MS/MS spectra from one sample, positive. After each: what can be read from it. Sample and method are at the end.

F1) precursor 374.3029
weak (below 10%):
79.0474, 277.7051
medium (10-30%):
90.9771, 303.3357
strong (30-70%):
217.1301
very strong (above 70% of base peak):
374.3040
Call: Ion formula C22H41NNaO2+; adduct and structure open. Another ion of the same compound would help confirm this. tR 10.6 min.

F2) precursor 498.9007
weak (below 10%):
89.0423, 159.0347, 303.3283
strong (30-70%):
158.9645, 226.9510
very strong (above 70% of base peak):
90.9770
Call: Likely salt cluster ion: C7H3O10F6Na6+. tR 12.0 min.

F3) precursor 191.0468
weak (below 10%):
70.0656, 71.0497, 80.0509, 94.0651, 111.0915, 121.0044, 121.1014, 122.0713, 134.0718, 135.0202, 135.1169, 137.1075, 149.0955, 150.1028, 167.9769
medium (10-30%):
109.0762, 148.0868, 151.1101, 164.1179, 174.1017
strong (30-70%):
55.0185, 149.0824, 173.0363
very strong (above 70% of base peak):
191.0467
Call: Precursor loses H2O to 173.0363. Low-mass fragments fit 111.0915 C6H11N2+, 109.0762 C6H9N2+, 94.0651 C6H8N+, 71.0497 C4H7O+, 55.0185 C3H3O+. No confident formula. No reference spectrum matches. tR 14.0 min.

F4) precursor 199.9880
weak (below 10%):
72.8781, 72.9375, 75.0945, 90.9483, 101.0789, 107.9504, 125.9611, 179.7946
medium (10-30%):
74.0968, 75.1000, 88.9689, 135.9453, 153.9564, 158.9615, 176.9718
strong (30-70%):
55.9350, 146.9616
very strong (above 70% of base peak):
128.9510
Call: Likely inorganic or metal-containing ion. tR 9.2 min.

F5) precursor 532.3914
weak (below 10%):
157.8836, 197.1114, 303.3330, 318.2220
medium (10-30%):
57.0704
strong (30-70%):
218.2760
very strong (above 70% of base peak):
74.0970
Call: Low-mass fragments fit 74.0970 C4H12N+, 57.0704 C4H9+. No confident formula. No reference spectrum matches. tR 11.4 min.

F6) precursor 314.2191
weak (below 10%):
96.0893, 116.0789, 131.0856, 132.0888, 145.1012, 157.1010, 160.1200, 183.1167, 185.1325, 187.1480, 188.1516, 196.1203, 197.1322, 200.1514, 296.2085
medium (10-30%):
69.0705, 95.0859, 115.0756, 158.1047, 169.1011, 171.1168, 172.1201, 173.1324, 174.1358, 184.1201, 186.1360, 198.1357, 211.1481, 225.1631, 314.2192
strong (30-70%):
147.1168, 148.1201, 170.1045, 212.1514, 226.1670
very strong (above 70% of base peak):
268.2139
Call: Ion formula C21H29O2+; adduct and structure open. What was isolated is the M+1 isotope of that ion. tR 9.5 min.

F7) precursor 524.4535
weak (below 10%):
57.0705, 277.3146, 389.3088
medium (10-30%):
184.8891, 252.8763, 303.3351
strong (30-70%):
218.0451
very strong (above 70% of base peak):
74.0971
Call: Low-mass fragments fit 74.0971 C4H12N+, 57.0705 C4H9+. No confident formula. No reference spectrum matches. tR 10.5 min.

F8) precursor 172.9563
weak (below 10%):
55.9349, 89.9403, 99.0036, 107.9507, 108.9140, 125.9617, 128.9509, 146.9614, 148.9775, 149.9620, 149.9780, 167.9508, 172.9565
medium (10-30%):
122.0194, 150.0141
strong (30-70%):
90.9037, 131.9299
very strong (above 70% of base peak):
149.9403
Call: Likely inorganic or metal-containing ion. tR 14.0 min.

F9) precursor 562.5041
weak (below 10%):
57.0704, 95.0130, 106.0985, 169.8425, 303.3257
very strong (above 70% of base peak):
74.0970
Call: Formula candidates: C32H68NO6+, score 0.54. Under C32H68NO6+: fragments: 95.0130 C5H3O2+, 57.0704 C4H9+. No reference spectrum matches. tR 11.4 min.

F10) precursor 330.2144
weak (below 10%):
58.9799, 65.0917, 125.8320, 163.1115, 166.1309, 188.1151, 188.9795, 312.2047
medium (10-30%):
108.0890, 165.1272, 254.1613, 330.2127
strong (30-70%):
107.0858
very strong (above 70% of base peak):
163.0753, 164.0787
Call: Low-mass fragments fit 107.0858 C8H11+. No confident formula. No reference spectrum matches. tR 9.6 min.

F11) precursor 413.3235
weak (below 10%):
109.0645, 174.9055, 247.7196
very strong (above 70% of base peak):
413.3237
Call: Ion formula C22H46NaO5+; adduct and structure open. Another ion of the same compound would help confirm this. tR 10.9 min.

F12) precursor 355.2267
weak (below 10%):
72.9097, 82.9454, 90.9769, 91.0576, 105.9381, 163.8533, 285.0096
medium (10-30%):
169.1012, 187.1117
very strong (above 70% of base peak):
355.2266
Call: Formula candidates: C23H31O3+, score 0.67. Under C23H31O3+: main product ions: 187.1117 C13H15O+, 169.1012 C13H13+. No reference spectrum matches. tR 10.1 min.

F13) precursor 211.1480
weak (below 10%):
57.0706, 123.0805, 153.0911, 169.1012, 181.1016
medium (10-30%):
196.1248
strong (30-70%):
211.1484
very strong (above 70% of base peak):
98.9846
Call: Ion formula probably C16H19+. The call may need more than this one scan. Some main peaks are unassigned, so the spectrum may be mixed. tR 9.8 min.

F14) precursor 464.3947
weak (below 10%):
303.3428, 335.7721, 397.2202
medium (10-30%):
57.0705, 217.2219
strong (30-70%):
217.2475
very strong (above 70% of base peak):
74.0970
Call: Ion formula probably C25H54NO6+. Another ion of the same compound would help confirm this. tR 10.8 min.
Peaks:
  57.0705: C4H9+
  74.0970: C4H12N+

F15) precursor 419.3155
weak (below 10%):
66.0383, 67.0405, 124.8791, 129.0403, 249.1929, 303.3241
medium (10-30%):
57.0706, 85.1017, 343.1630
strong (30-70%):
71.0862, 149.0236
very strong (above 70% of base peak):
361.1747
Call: C26H43O4+; most likely C26H42O4 as [M+H]+. No structure assigned. Class: Benzene and substituted derivatives. tR 9.6 min.
Peaks:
  57.0706: C4H9+
  71.0862: C5H11+
  85.1017: C6H13+
  149.0236: C8H5O3+
Structure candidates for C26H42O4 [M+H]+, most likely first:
  30% Maxacalcitol, C=C1C(=CC=C2CCCC3(C)C2CCC3C(C)OCCC(C)(C)O)CC(O)CC1O
  11% Diisononyl phthalate, CC(C)CCCCCCOC(=O)c1ccccc1C(=O)OCCCCCCC(C)C
  9% Octyl decyl phthalate, CCCCCCCCCCOC(=O)c1ccccc1C(=O)OCCCCCCCC
  4% Dinonyl phthalate, CCCCCCCCCOC(=O)c1ccccc1C(=O)OCCCCCCCCC
  46% something else

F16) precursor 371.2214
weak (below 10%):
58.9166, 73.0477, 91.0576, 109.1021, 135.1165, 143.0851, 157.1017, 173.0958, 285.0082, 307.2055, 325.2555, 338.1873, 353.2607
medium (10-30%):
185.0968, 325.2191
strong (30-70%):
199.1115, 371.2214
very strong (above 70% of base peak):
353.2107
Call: Ion formula C23H31O4+; adduct and structure open. tR 9.5 min.

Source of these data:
Instrument: Q Exactive HF
Study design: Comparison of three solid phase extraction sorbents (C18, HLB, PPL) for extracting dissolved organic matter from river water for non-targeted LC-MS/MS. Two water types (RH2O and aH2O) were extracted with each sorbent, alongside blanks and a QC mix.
Run type: blank
Study: Optimization of Solid Phase Extraction for non-targeted LC-MS/MS analysis of river dissolved organic matter
Repository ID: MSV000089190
